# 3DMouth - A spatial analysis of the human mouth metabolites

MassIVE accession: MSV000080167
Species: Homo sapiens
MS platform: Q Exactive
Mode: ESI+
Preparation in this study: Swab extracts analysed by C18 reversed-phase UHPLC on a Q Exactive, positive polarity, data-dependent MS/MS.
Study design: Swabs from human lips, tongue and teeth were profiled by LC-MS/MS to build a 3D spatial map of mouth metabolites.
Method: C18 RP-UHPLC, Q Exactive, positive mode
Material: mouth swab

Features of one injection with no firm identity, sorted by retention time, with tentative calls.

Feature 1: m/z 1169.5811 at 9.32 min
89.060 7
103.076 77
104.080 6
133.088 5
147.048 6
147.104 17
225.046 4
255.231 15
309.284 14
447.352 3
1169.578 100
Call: By mass alone: 103.076 C5H11O2+, 89.060 C4H9O2+.

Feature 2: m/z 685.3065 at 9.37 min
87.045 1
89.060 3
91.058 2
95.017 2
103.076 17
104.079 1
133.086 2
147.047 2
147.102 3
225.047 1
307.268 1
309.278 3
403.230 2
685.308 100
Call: By mass alone: 103.076 C5H11O2+, 89.060 C4H9O2+, 87.045 C4H7O2+. Commonly read as 89.060 (polyethylene glycol unit), though other structures fit.

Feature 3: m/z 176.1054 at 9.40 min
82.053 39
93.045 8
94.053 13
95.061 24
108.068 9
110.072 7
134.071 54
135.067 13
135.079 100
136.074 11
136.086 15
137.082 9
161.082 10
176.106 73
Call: By mass alone: 134.071 C7H8N3+, 110.072 C5H8N3+.

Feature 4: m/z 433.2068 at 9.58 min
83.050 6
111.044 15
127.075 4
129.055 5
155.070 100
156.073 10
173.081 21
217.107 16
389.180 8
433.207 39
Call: Tentatively 1,4,7,14,17,20-hexaoxacyclohexacosane-8,13,21,26-tetrone, O=C1CCCCC(=O)OCCOCCOC(=O)CCCCC(=O)OCCOCCO1 (C20H32O10, [M+H]+). Class: Carboxylic acids and derivatives.
Possible structures for C20H32O10 [M+H]+ (probability): 1,4,7,14,17,20-hexaoxacyclohexacosane-8,13,21,26-tetrone, O=C1CCCCC(=O)OCCOCCOC(=O)CCCCC(=O)OCCOCCO1: 67% | not listed: 33%
Assigned peaks: 83.050 C5H7O+ | 111.044 C6H7O2+ | 127.075 C7H11O2+ | 129.055 C6H9O3+ | 173.081 C8H13O4+ | 217.107 C10H17O5+ | 389.180 C18H29O9+ | 433.207 C20H33O10+ (precursor)

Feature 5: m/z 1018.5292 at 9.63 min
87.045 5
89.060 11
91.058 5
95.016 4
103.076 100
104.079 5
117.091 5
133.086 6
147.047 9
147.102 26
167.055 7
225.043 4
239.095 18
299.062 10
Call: By mass alone: 103.076 C5H11O2+, 89.060 C4H9O2+.

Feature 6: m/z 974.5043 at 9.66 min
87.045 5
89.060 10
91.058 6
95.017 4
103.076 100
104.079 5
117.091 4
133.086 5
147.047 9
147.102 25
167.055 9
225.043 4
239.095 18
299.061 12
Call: By mass alone: 103.076 C5H11O2+, 89.060 C4H9O2+.

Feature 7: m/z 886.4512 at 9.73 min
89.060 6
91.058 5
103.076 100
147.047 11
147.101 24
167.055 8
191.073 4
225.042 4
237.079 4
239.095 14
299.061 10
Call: By mass alone: 103.076 C5H11O2+, 89.060 C4H9O2+.

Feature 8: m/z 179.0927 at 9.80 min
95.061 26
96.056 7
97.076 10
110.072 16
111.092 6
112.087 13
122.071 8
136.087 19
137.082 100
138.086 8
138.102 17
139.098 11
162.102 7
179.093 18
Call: Ion C8H11N4O+, likely [M+H]+ of C8H10N4O; structure open.
Assigned peaks: 95.061 C5H7N2+ | 96.056 C4H6N3+ | 97.076 C5H9N2+ | 110.072 C5H8N3+ | 111.092 C6H11N2+ | 112.087 C5H10N3+ | 122.071 C6H8N3+ | 136.087 C7H10N3+ | 137.082 C6H9N4+ | 179.093 C8H11N4O+ (precursor)

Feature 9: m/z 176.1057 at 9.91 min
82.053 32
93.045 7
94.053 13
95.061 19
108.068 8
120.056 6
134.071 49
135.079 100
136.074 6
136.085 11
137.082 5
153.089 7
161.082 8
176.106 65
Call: By mass alone: 134.071 C7H8N3+, 120.056 C6H6N3+.

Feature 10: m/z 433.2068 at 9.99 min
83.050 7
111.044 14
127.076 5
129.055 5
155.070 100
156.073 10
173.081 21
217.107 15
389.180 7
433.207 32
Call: Tentatively 1,4,7,14,17,20-hexaoxacyclohexacosane-8,13,21,26-tetrone, O=C1CCCCC(=O)OCCOCCOC(=O)CCCCC(=O)OCCOCCO1 (C20H32O10, [M+H]+). Class: Carboxylic acids and derivatives.
Possible structures for C20H32O10 [M+H]+ (probability): 1,4,7,14,17,20-hexaoxacyclohexacosane-8,13,21,26-tetrone, O=C1CCCCC(=O)OCCOCCOC(=O)CCCCC(=O)OCCOCCO1: 67% | not listed: 33%
Assigned peaks: 83.050 C5H7O+ | 111.044 C6H7O2+ | 127.076 C7H11O2+ | 129.055 C6H9O3+ | 173.081 C8H13O4+ | 217.107 C10H17O5+ | 389.180 C18H29O9+ | 433.207 C20H33O10+ (precursor)

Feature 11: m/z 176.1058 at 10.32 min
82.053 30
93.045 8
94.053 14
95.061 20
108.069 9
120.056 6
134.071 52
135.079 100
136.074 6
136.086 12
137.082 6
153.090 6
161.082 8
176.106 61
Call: By mass alone: 134.071 C7H8N3+, 120.056 C6H6N3+.

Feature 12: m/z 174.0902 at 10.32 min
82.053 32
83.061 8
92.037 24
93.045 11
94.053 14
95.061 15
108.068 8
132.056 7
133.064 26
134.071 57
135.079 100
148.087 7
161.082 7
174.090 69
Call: By mass alone: 134.071 C7H8N3+, 132.056 C7H6N3+.

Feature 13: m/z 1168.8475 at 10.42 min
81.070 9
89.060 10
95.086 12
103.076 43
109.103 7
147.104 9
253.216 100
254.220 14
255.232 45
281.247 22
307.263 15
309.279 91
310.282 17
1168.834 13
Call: By mass alone: 103.076 C5H11O2+, 95.086 C7H11+, 89.060 C4H9O2+, 81.070 C6H9+.

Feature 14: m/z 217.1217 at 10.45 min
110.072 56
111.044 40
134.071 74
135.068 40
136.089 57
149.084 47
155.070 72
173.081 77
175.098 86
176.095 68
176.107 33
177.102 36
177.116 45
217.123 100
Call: By mass alone: 110.072 C5H8N3+. Commonly read as 110.072 (histidine immonium), though other structures fit.

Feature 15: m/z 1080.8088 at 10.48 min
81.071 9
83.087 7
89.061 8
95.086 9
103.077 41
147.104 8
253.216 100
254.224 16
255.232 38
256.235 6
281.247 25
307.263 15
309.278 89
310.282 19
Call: By mass alone: 95.086 C7H11+.

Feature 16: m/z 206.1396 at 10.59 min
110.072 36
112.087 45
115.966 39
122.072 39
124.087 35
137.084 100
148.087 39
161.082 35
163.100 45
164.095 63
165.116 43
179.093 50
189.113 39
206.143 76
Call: Mass differences fit NH3 to 189.113, C2H7N to 161.082. By mass alone: 148.087 C8H10N3+, 124.087 C6H10N3+, 122.072 C6H8N3+.

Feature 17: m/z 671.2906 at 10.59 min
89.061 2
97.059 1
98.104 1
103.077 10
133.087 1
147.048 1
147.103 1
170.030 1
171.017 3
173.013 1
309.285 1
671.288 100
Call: By mass alone: 133.087 C6H13O3+, 89.061 C4H9O2+. Commonly read as 89.061 (polyethylene glycol unit), though other structures fit.

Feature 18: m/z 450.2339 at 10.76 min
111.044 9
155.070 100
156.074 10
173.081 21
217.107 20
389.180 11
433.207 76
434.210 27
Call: [M+NH4]+ of C20H32O10, probably 1,4,7,14,17,20-hexaoxacyclohexacosane-8,13,21,26-tetrone, O=C1CCCCC(=O)OCCOCCOC(=O)CCCCC(=O)OCCOCCO1. Class: Carboxylic acids and derivatives.
Possible structures for C20H32O10 [M+NH4]+ (probability): 1,4,7,14,17,20-hexaoxacyclohexacosane-8,13,21,26-tetrone, O=C1CCCCC(=O)OCCOCCOC(=O)CCCCC(=O)OCCOCCO1: 74% | not listed: 26%
Assigned peaks: 111.044 C6H7O2+ | 173.081 C8H13O4+ | 217.107 C10H17O5+ | 389.180 C18H29O9+ | 433.207 C20H33O10+

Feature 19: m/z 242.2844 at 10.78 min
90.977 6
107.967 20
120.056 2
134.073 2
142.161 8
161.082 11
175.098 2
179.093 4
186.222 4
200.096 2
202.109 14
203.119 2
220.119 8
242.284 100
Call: Ion formula probably C16H36N+.

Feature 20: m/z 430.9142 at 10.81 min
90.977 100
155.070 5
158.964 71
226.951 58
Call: Likely salt cluster ion: C6H6O12Na7+.

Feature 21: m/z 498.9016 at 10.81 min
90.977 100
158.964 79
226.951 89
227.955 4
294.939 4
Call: Likely salt cluster ion: C7H3O10F6Na6+.

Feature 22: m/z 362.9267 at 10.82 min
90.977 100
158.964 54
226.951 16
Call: Likely salt cluster ion: C5H5O10Na6+.

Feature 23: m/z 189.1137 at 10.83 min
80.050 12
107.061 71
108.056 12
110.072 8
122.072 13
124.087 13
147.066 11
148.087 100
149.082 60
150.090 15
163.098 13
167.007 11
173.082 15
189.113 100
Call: Ion formula probably C10H13N4+.
Assigned peaks: 80.050 C5H6N+ | 107.061 C6H7N2+ | 108.056 C5H6N3+ | 110.072 C5H8N3+ | 122.072 C6H8N3+ | 124.087 C6H10N3+ | 147.066 C7H7N4+ | 148.087 C8H10N3+ | 149.082 C7H9N4+ | 163.098 C8H11N4+ | 173.082 C9H9N4+ | 189.113 C10H13N4+ (precursor)

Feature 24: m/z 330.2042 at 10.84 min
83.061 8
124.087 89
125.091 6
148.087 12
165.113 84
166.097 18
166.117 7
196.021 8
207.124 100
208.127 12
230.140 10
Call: By mass alone: 166.097 C8H12N3O+, 124.087 C6H10N3+, 83.061 C4H7N2+.

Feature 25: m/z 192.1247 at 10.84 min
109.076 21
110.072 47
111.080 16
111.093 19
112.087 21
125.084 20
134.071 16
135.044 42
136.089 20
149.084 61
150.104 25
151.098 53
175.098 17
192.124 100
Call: The ion is C9H14N5+. This scan alone may not settle the call.

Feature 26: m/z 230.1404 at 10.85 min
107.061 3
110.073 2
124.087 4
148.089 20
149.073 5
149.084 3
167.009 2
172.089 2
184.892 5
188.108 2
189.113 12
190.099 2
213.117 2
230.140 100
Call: The ion is C12H16N5+. This scan alone may not settle the call.

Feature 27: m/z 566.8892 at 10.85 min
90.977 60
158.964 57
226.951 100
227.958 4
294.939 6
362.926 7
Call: Reads as inorganic or metal-containing ion.

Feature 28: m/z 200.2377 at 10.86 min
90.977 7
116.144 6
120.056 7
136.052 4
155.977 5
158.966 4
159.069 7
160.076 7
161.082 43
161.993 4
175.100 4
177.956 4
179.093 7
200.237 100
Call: Ion formula probably C13H30N+. This scan alone may not settle the call.

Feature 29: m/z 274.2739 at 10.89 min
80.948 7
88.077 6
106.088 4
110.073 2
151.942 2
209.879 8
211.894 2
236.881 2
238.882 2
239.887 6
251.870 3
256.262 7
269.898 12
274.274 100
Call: Ion formula probably C16H36NO2+.
